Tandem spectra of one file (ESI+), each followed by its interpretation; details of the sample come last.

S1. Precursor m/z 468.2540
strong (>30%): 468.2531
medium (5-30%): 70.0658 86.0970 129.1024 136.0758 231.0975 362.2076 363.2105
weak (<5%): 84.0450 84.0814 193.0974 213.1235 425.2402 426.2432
Losses from the precursor: C2H2O to 426.2432. Fragments with one fitting formula: 86.0970 C5H12N+, 84.0814 C5H10N+, 84.0450 C4H6NO+, 70.0658 C4H8N+. Formula candidates: C23H38N3O5S+ (92% of fragment height). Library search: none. Elutes at 8.6 min.

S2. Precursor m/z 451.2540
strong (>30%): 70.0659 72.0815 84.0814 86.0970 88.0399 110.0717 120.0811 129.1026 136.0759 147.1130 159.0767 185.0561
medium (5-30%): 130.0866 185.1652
Fragments with one fitting formula: 159.0767 C6H11N2O3+, 147.1130 C6H15N2O2+, 120.0811 C8H10N+, 110.0717 C5H8N3+, 88.0399 C3H6NO2+, 86.0970 C5H12N+, 84.0814 C5H10N+, 72.0815 C4H10N+, 70.0659 C4H8N+. Formula: undetermined. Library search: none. Elutes at 8.8 min.

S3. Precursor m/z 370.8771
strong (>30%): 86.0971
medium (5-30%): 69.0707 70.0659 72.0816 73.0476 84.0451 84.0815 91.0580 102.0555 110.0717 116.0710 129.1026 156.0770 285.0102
Fragments with one fitting formula: 156.0770 C6H10N3O2+, 116.0710 C5H10NO2+, 110.0717 C5H8N3+, 102.0555 C4H8NO2+, 86.0971 C5H12N+, 84.0815 C5H10N+, 84.0451 C4H6NO+, 72.0816 C4H10N+, 70.0659 C4H8N+, 69.0707 C5H9+. Formula: undetermined. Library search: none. Elutes at 8.1 min.

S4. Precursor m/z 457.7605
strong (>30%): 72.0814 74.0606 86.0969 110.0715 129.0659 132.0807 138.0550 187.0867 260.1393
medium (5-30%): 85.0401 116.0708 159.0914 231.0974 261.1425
Fragments with one fitting formula: 132.0807 C9H10N+, 129.0659 C5H9N2O2+, 116.0708 C5H10NO2+, 110.0715 C5H8N3+, 86.0969 C5H12N+, 85.0401 C3H5N2O+, 74.0606 C3H8NO+, 72.0814 C4H10N+. Formula: undetermined. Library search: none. Elutes at 8.9 min.

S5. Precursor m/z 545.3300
strong (>30%): 86.0969 [C5H12N+] 187.1076 [C8H15N2O3+]
medium (5-30%): 127.0867 [C6H11N2O+] 129.1023 [C6H13N2O+] 142.0862 [C7H12NO2+] 147.1127 [C6H15N2O2+] 169.0971 [C8H13N2O2+] 185.1649 [C10H21N2O+] 201.1234 [C9H17N2O3+] 213.1595 215.1027 [C9H15N2O4+] 310.1761 315.1660 [C13H23N4O5+] 317.2183 [C14H29N4O4+]
Tentative composition C24H45N6O8+. Elutes at 8.9 min.

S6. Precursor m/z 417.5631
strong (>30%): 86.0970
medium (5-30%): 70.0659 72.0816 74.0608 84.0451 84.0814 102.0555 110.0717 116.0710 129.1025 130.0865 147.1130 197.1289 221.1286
Fragments with one fitting formula: 147.1130 C6H15N2O2+, 116.0710 C5H10NO2+, 110.0717 C5H8N3+, 102.0555 C4H8NO2+, 86.0970 C5H12N+, 84.0814 C5H10N+, 84.0451 C4H6NO+, 74.0608 C3H8NO+, 72.0816 C4H10N+, 70.0659 C4H8N+. Formula: undetermined. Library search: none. Elutes at 8.4 min.

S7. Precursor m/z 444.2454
strong (>30%): 72.0815 [C4H10N+] 86.0970 [C5H12N+] 120.0811 [C8H10N+] 136.0759 [C8H10NO+] 187.1079 [C8H15N2O3+] 235.1442 [C13H19N2O2+]
medium (5-30%): 70.0659 [C4H8N+] 84.0814 [C5H10N+] 101.0714 [C4H9N2O+] 129.1025 [C6H13N2O+] 214.1189 [C9H16N3O3+] 215.1393 [C10H19N2O3+] 216.1427 283.1447 [C17H19N2O2+]
Tentative composition C19H34N5O7+. This scan alone may not settle the call. Elutes at 8.7 min.

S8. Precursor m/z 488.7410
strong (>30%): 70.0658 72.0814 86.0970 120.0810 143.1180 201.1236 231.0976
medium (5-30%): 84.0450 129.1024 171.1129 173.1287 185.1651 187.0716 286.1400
Fragments with one fitting formula: 120.0810 C8H10N+, 86.0970 C5H12N+, 84.0450 C4H6NO+, 72.0814 C4H10N+, 70.0658 C4H8N+. Formula: undetermined. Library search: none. Elutes at 8.7 min.

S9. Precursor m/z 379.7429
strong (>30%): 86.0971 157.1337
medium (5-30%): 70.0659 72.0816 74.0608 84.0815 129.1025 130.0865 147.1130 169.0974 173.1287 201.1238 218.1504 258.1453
Fragments with one fitting formula: 147.1130 C6H15N2O2+, 86.0971 C5H12N+, 84.0815 C5H10N+, 74.0608 C3H8NO+, 72.0816 C4H10N+, 70.0659 C4H8N+. Formula: undetermined. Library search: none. Elutes at 8.6 min.

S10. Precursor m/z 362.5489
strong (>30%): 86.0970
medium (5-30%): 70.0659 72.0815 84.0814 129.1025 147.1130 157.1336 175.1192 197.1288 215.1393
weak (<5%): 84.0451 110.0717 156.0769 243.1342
Fragments with one fitting formula: 147.1130 C6H15N2O2+, 86.0970 C5H12N+, 84.0814 C5H10N+, 72.0815 C4H10N+, 70.0659 C4H8N+. Formula: undetermined. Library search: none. Elutes at 8.5 min.

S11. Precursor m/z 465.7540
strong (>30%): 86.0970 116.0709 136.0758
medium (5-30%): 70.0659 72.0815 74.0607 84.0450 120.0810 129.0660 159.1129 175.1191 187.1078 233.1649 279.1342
Fragments with one fitting formula: 129.0660 C5H9N2O2+, 120.0810 C8H10N+, 116.0709 C5H10NO2+, 86.0970 C5H12N+, 84.0450 C4H6NO+, 74.0607 C3H8NO+, 72.0815 C4H10N+, 70.0659 C4H8N+. Formula: undetermined. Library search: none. Elutes at 8.5 min.

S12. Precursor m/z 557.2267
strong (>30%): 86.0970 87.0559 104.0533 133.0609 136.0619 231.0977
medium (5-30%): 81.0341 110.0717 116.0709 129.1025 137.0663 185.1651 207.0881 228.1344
Fragments with one fitting formula: 116.0709 C5H10NO2+, 110.0717 C5H8N3+, 87.0559 C3H7N2O+, 86.0970 C5H12N+, 81.0341 C5H5O+. Formula: undetermined. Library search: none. Elutes at 8.7 min.

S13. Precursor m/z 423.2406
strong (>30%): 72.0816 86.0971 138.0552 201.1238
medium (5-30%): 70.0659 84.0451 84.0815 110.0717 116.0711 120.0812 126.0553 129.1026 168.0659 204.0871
Fragments with one fitting formula: 120.0812 C8H10N+, 116.0711 C5H10NO2+, 110.0717 C5H8N3+, 86.0971 C5H12N+, 84.0815 C5H10N+, 84.0451 C4H6NO+, 72.0816 C4H10N+, 70.0659 C4H8N+. Formula: undetermined. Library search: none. Elutes at 8.4 min.

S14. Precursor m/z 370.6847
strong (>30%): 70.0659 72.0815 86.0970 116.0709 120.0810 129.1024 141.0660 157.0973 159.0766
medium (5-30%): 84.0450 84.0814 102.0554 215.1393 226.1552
Fragments with one fitting formula: 159.0766 C6H11N2O3+, 141.0660 C6H9N2O2+, 120.0810 C8H10N+, 116.0709 C5H10NO2+, 102.0554 C4H8NO2+, 86.0970 C5H12N+, 84.0814 C5H10N+, 84.0450 C4H6NO+, 72.0815 C4H10N+, 70.0659 C4H8N+. Formula: undetermined. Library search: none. Elutes at 8.6 min.

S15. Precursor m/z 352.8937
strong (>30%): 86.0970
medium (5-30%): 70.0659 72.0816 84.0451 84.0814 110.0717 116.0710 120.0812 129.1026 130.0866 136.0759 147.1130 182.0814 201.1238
Fragments with one fitting formula: 147.1130 C6H15N2O2+, 120.0812 C8H10N+, 116.0710 C5H10NO2+, 110.0717 C5H8N3+, 86.0970 C5H12N+, 84.0814 C5H10N+, 84.0451 C4H6NO+, 72.0816 C4H10N+, 70.0659 C4H8N+. Formula: undetermined. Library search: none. Elutes at 8.5 min.

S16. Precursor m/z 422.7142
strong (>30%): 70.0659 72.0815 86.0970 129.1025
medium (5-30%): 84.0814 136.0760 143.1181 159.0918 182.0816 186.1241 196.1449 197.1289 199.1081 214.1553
Fragments with one fitting formula: 159.0918 C10H11N2+, 86.0970 C5H12N+, 84.0814 C5H10N+, 72.0815 C4H10N+, 70.0659 C4H8N+. Formula: undetermined. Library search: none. Elutes at 8.6 min.

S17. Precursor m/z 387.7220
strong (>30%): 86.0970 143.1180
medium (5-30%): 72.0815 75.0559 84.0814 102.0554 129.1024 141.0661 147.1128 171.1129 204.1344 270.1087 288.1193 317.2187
Fragments with one fitting formula: 147.1128 C6H15N2O2+, 141.0661 C6H9N2O2+, 102.0554 C4H8NO2+, 86.0970 C5H12N+, 84.0814 C5H10N+, 75.0559 C2H7N2O+, 72.0815 C4H10N+. Formula: undetermined. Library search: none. Elutes at 8.1 min.

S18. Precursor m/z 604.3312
strong (>30%): 72.0815 [C4H10N+] 86.0970 [C5H12N+]
medium (5-30%): 70.0659 [C4H8N+] 129.1026 [C6H13N2O+] 143.1181 [C7H15N2O+] 159.0768 [C6H11N2O3+] 171.1130 [C8H15N2O2+] 183.1132 [C9H15N2O2+] 201.1237 [C9H17N2O3+] 213.1238 [C10H17N2O3+] 231.0614 [C8H11N2O6+] 242.1502 [C11H20N3O3+] 258.1448 344.1457 [C14H22N3O7+]
Tentative composition C25H46N7O10+. This ion alone may not settle the call. Elutes at 8.8 min.

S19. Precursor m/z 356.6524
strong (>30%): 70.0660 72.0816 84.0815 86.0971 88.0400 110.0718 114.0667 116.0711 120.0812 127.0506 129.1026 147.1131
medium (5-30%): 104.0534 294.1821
Fragments with one fitting formula: 147.1131 C6H15N2O2+, 127.0506 C5H7N2O2+, 120.0812 C8H10N+, 116.0711 C5H10NO2+, 114.0667 C4H8N3O+, 88.0400 C3H6NO2+, 86.0971 C5H12N+, 84.0815 C5H10N+, 72.0816 C4H10N+, 70.0660 C4H8N+. Formula: undetermined. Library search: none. Elutes at 8.1 min.

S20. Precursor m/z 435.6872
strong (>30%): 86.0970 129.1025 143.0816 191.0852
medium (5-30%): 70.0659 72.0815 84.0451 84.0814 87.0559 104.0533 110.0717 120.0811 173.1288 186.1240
Fragments with one fitting formula: 143.0816 C6H11N2O2+, 120.0811 C8H10N+, 110.0717 C5H8N3+, 87.0559 C3H7N2O+, 86.0970 C5H12N+, 84.0814 C5H10N+, 84.0451 C4H6NO+, 72.0815 C4H10N+, 70.0659 C4H8N+. Formula: undetermined. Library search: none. Elutes at 8.1 min.

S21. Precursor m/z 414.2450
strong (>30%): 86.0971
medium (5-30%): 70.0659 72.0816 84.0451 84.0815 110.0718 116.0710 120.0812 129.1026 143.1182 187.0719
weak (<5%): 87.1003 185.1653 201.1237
Fragments with one fitting formula: 120.0812 C8H10N+, 116.0710 C5H10NO2+, 110.0718 C5H8N3+, 86.0971 C5H12N+, 84.0815 C5H10N+, 84.0451 C4H6NO+, 72.0816 C4H10N+, 70.0659 C4H8N+. Formula: undetermined. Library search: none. Elutes at 8.8 min.

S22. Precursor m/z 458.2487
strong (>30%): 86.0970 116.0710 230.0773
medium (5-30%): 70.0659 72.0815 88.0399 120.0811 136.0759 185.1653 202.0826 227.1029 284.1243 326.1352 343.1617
Fragments with one fitting formula: 120.0811 C8H10N+, 116.0710 C5H10NO2+, 88.0399 C3H6NO2+, 86.0970 C5H12N+, 72.0815 C4H10N+, 70.0659 C4H8N+. Formula: undetermined. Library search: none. Elutes at 8.4 min.

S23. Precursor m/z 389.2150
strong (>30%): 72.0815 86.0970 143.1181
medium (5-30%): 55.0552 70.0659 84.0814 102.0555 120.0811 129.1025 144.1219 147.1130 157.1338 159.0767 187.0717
Fragments with one fitting formula: 159.0767 C6H11N2O3+, 147.1130 C6H15N2O2+, 120.0811 C8H10N+, 102.0555 C4H8NO2+, 86.0970 C5H12N+, 84.0814 C5H10N+, 72.0815 C4H10N+, 70.0659 C4H8N+, 55.0552 C4H7+. Formula candidates: C15H29N6O6+ (96% of fragment height). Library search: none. Elutes at 8.1 min.

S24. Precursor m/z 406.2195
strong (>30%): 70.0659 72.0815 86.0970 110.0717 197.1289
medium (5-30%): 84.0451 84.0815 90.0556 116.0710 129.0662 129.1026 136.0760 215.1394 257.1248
Fragments with one fitting formula: 129.0662 C5H9N2O2+, 116.0710 C5H10NO2+, 110.0717 C5H8N3+, 90.0556 C3H8NO2+, 86.0970 C5H12N+, 84.0815 C5H10N+, 84.0451 C4H6NO+, 72.0815 C4H10N+, 70.0659 C4H8N+. Formula candidates: C17H32N3O8+ (100% of fragment height). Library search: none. Elutes at 8.3 min.

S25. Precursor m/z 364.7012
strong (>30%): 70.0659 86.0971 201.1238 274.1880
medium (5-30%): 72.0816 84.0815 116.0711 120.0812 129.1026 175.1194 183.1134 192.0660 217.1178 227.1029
Fragments with one fitting formula: 120.0812 C8H10N+, 116.0711 C5H10NO2+, 86.0971 C5H12N+, 84.0815 C5H10N+, 72.0816 C4H10N+, 70.0659 C4H8N+. Formula: undetermined. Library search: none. Elutes at 8.6 min.

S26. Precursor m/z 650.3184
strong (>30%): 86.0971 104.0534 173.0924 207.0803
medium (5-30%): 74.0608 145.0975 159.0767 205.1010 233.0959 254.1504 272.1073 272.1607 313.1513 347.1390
Fragments with one fitting formula: 173.0924 C7H13N2O3+, 159.0767 C6H11N2O3+, 145.0975 C6H13N2O2+, 86.0971 C5H12N+, 74.0608 C3H8NO+. Formula: undetermined. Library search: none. Elutes at 8.8 min.

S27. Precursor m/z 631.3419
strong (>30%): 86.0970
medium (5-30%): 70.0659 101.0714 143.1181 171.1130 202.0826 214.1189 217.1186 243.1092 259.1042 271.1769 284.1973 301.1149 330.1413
Fragments with one fitting formula: 101.0714 C4H9N2O+, 86.0970 C5H12N+, 70.0659 C4H8N+. Formula: undetermined. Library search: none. Elutes at 8.6 min.

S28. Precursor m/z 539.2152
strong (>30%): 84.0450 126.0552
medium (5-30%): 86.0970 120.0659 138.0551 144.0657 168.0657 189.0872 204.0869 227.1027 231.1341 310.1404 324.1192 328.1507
Fragments with one fitting formula: 144.0657 C6H10NO3+, 120.0659 C4H10NO3+, 86.0970 C5H12N+, 84.0450 C4H6NO+. Formula: undetermined. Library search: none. Elutes at 8.4 min.

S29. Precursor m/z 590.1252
strong (>30%): 152.0568
medium (5-30%): 72.0815 [C4H10N+] 86.0970 [C5H12N+] 97.0289 [C5H5O2+]
weak (<5%): 70.0659 [C4H8N+] 84.0814 102.0555 110.0717 116.0710 129.1026 136.0620 143.1180 171.1130 213.0873
C19H25N7O13P+; most likely C19H24N7O13P as [M+H]+. No structure assigned. Likely class: Purine nucleotides. Elutes at 8.5 min.
Structure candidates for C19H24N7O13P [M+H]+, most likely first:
  Nc1nc2c(ncn2C2OC(CO)C(OP(=O)(O)OCC3OC(n4ccc(=O)[nH]c4=O)C(O)C3O)C2O)c(=O)[nH]1 0.12
  N=c1nc(O)c2ncn(C3OC(COP(=O)(O)OC4C(O)C(CO)OC4n4ccc(O)nc4=O)C(O)C3O)c2[nH]1 0.10
  Nc1nc2c(ncn2C2OC(COP(=O)(O)OC3C(CO)OC(n4ccc(=O)[nH]c4=O)C3O)C(O)C2O)c(=O)[nH]1 0.04
  not listed 0.74

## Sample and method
Organism or sample type: Mus musculus
Instrument: Q-Exactive
Preparation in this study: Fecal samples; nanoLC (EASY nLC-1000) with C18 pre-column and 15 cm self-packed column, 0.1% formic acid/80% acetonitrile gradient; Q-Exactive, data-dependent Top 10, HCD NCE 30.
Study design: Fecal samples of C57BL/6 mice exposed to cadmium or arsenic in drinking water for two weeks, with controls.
Sample: material: feces; method: nanoLC Q-Exactive positive DDA; time: 2 weeks exposure; medium: drinking water; strain: C57BL/6
Data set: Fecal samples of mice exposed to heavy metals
